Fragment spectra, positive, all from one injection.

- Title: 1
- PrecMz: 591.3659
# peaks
126.0219 = 2764 C2H8NO3S+
159.1174 = 964 C12H15+
171.1213 = 1019 C10H19S+
213.1582 = 1422 C11H21N2O2+
236.0586 = 2834 C8H14NO5S+
248.0973 = 1227 C10H18NO4S+
253.1944 = 5586 C19H25+
264.0872 = 1885
281.2260 = 1829 C21H29+
321.2581 = 2444
322.2585 = 1157
339.2675 = 1118 C19H35N2O3+
349.2853 = 1498
377.2826 = 2445
395.2921 = 1561
502.2257 = 1019
502.2978 = 8496 C29H44NO4S+
503.3008 = 2549
504.2950 = 1282 C25H46NO7S+
520.3098 = 10000 C29H46NO5S+
521.3141 = 2937
522.3140 = 975
Call: [M+NH4]+ of C29H51NO8S; best candidate, uncertain: CC(CCC(O)C(C)C(=O)NCCS(=O)(=O)O)C1CCC2C3C(O)CC4CC(O)CCC4(C)C3CC(O)C12C. Confidence 0.58. Retention 4.4 min.
Candidates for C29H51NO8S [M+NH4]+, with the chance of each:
- CC(CCC(O)C(C)C(=O)NCCS(=O)(=O)O)C1CCC2C3C(O)CC4CC(O)CCC4(C)C3CC(O)C12C 0.58
- not listed 0.42

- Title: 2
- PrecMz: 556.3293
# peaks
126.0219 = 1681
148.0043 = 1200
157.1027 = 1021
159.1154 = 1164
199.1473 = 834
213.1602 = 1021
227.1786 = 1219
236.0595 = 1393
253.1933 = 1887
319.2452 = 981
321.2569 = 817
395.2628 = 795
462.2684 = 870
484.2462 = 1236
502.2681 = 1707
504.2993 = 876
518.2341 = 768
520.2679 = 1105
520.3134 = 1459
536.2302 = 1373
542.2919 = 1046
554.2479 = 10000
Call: Ion formula probably C29H50NO7S+. A better scan would help confirm this. Retention 4.4 min.

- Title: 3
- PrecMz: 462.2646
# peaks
126.0242 = 10000
133.1024 = 2939 C10H13+
145.1021 = 3345 C11H13+
147.1180 = 2920 C11H15+
157.1028 = 2400
159.1174 = 4885 C12H15+
161.1333 = 2734 C12H17+
185.1332 = 3521 C14H17+
189.1639 = 2201 C14H21+
199.1484 = 8491 C15H19+
201.1631 = 5767 C15H21+
208.0645 = 7754 C7H14NO4S+
209.1325 = 2394 C16H17+
211.1481 = 2876 C16H19+
213.1636 = 4065 C16H21+
215.1792 = 7202 C16H23+
227.1446 = 2347
262.1089 = 2163
319.2386 = 2081 C24H31+
337.2498 = 5078 C24H33O+
339.2680 = 2139
462.2648 = 3118 precursor
Call: Ion formula probably C26H40NO4S+. Confidence 0.64. Retention 3.8 min.

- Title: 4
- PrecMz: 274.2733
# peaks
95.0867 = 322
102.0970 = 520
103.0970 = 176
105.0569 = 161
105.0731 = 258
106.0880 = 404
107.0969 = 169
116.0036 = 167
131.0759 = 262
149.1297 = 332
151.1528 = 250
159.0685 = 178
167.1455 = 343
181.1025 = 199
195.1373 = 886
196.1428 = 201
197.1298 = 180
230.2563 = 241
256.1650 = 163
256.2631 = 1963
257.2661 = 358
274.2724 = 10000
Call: Ion formula probably C16H36NO2+. Retention 4.7 min.

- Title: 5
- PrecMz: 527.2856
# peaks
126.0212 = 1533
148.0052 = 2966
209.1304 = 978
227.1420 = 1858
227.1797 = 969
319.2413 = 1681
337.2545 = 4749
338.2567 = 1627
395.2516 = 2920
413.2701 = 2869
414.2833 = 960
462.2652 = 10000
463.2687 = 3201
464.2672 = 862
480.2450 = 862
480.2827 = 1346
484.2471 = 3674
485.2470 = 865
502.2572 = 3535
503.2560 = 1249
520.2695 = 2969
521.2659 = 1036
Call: The ion is C27H43O10+. A better scan would help confirm this. Retention 4.3 min.

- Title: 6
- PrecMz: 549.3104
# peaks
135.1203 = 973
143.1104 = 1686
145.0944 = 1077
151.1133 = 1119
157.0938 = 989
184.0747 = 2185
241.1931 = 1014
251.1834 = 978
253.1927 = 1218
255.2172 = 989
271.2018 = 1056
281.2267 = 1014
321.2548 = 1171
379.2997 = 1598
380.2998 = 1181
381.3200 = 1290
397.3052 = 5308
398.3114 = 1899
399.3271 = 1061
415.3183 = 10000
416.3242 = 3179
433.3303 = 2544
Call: C27H49O9S+; most likely C27H48O9S as [M+H]+. No structure assigned. Some main peaks are unassigned, so the spectrum may be mixed. Retention 4.5 min.

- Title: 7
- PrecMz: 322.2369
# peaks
95.0874 = 307 C7H11+
105.0371 = 373
121.0935 = 311
136.0781 = 417
149.1202 = 329
159.1202 = 706
160.0784 = 329
167.0471 = 311
173.1355 = 447
179.1302 = 1149
199.1244 = 390
258.1980 = 346
259.1552 = 329
262.1619 = 399
262.2201 = 1382
273.2166 = 430
290.1531 = 991
290.2107 = 5332 C18H28NO2+
291.2108 = 864
292.1836 = 329
320.2442 = 395
322.2360 = 10000 precursor
Call: Ion formula probably C19H32NO3+. A better scan would help confirm this. Confidence 0.78. Retention 4.5 min.

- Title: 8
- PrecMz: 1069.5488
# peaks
337.2471 = 1425
462.2675 = 8936
463.2708 = 4172
464.2686 = 1208
480.2821 = 5371
481.2808 = 2291
498.2905 = 5166
499.2955 = 1881
500.2124 = 4158
501.2150 = 1337
516.2987 = 1355
518.2238 = 1609
520.2723 = 1674
538.2789 = 10000
539.2861 = 2471
540.2890 = 1292
554.2483 = 3481
555.2386 = 1222
961.4799 = 1254
979.4862 = 1134
1033.5240 = 2369 C52H86KN2O12S2+
1051.5337 = 1780 C52H88KN2O13S2+
Call: The ion is C52H90KN2O14S2+. Another ion of the same compound would help confirm this. Confidence 0.92. Retention 4.3 min.

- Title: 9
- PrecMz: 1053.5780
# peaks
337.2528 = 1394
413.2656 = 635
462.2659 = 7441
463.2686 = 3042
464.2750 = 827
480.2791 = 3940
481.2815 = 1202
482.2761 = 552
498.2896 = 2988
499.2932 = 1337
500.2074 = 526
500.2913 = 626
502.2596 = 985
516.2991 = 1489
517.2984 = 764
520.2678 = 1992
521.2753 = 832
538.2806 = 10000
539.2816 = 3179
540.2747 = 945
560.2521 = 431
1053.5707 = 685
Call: The ion is C52H90N2NaO14S2+. Likely class: Steroids and steroid derivatives. Confidence 1.00. Retention 4.3 min.

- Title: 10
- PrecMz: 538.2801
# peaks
126.0276 = 701
148.0049 = 10000
208.0620 = 760
227.1483 = 588 C13H23OS+
295.2047 = 739
337.2427 = 618 C17H37O4S+
338.2464 = 1042
359.2274 = 903 C19H35O4S+
377.2492 = 723
395.2537 = 1058
413.2688 = 2074
414.2664 = 583
440.3549 = 736
462.2659 = 532
463.2390 = 577
463.2667 = 594
484.2515 = 3662
485.2544 = 1222
502.2682 = 658
520.2590 = 562
536.2427 = 572
538.2809 = 650 precursor
Call: Likely Taurocholic acid, CC(CCC(=O)NCCS(=O)(=O)O)C1CCC2C3C(O)CC4CC(O)CCC4(C)C3CC(O)C12C or a close isomer (C26H45NO7S, [M+Na]+). Confidence 0.89. Retention 3.8 min.
Candidates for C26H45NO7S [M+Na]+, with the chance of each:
- Taurocholic acid, CC(CCC(=O)NCCS(=O)(=O)O)C1CCC2C3C(O)CC4CC(O)CCC4(C)C3CC(O)C12C 0.20
- CC(CCC(=O)NCCS(=O)(=O)O)C1CCC2C3C(O)CC4CC(O)CCC4(C)C3(O)CCC12C 0.08
- CC(CCC(=O)NCCS(=O)(=O)O)C1CCC2C3(O)CCC4CC(O)CCC4(C)C3CC(O)C12C 0.08
- CC(CCC(=O)NCCS(=O)(=O)O)C1CCC2C3C(O)CC4CC(O)CCC4(C)C3C(O)CC12C 0.07
- not listed 0.57

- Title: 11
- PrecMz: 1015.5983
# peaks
337.2524 = 1046
338.2501 = 330
339.2705 = 429 C24H35O+
462.2651 = 8184
463.2696 = 2930
464.2793 = 10000
465.2848 = 2830
466.2827 = 1017
467.2803 = 316
480.2780 = 3342
481.2763 = 1022
482.2899 = 1780
483.2870 = 676
486.2631 = 564
498.2898 = 1908
499.2860 = 517
500.2990 = 728
504.2788 = 587
516.2905 = 530
522.2850 = 1772
523.2854 = 609
538.2816 = 328
Call: Ion formula probably C54H88NaO16+. Another ion of the same compound would help confirm this. Confidence 0.63. Retention 4.7 min.

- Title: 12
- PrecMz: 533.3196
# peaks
126.0219 = 1598 C2H8NO3S+
147.1171 = 1802 C11H15+
159.1187 = 1738
199.1474 = 1576 C15H19+
201.1676 = 1425 C12H25S+
213.1617 = 2554
227.1363 = 1450
227.1787 = 2047 C17H23+
253.1950 = 7217 C19H25+
254.1959 = 2852
255.2113 = 6455
337.2504 = 5068
363.3063 = 1401
379.2965 = 3333
381.3093 = 2410 C22H41N2O3+
397.3121 = 5015 C24H45O2S+
398.3149 = 1749
399.3272 = 2507 C24H47O2S+
415.3143 = 1545 C22H43N2O5+
462.2663 = 10000 C26H40NO4S+
463.2719 = 2732
480.2795 = 1405 C26H42NO5S+
Call: [M+NH4]+ of C26H45NO7S; a weak lead is Taurocholic acid, CC(CCC(=O)NCCS(=O)(=O)O)C1CCC2C3C(O)CC4CC(O)CCC4(C)C3CC(O)C12C or something close to it. Confidence 0.59. Retention 4.8 min.

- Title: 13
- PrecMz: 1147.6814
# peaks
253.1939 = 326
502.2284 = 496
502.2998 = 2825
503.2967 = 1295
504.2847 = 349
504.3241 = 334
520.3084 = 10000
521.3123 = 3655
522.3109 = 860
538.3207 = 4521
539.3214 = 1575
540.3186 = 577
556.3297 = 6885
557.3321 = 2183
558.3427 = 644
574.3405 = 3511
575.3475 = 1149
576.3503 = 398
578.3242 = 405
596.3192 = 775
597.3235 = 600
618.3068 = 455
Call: The ion is C58H103N2O16S2+. Some main peaks are unassigned, so the spectrum may be mixed. Retention 4.4 min.

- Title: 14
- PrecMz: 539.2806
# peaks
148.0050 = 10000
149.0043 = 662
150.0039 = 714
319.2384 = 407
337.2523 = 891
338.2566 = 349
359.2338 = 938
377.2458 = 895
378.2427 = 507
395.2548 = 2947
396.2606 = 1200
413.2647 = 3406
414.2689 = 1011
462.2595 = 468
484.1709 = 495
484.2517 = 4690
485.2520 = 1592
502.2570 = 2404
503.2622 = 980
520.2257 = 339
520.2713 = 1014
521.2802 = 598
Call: [M+Na]+ of C26H45NO7S; a weak lead is Taurocholic acid, CC(CCC(=O)NCCS(=O)(=O)O)C1CCC2C3C(O)CC4CC(O)CCC4(C)C3CC(O)C12C or something close to it. The selected precursor is its M+1 isotope peak. Confidence 0.65. Retention 4.2 min.

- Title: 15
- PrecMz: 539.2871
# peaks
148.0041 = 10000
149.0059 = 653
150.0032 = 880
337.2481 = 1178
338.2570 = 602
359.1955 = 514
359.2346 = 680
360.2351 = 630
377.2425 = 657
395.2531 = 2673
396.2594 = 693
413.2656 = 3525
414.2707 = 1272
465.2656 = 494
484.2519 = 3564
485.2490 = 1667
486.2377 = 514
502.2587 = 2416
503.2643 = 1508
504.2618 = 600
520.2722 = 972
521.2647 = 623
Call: [M+Na]+ of C26H45NO7S; a weak lead is Taurocholic acid, CC(CCC(=O)NCCS(=O)(=O)O)C1CCC2C3C(O)CC4CC(O)CCC4(C)C3CC(O)C12C or something close to it. The selected precursor is its M+1 isotope peak. Confidence 0.57. Retention 4.2 min.

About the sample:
Source given for the study: animalia
MS platform: maXis
Preparation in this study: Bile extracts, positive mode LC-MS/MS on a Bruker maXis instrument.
Material: bile
Method: positive mode LC-MS/MS, maXis
Study: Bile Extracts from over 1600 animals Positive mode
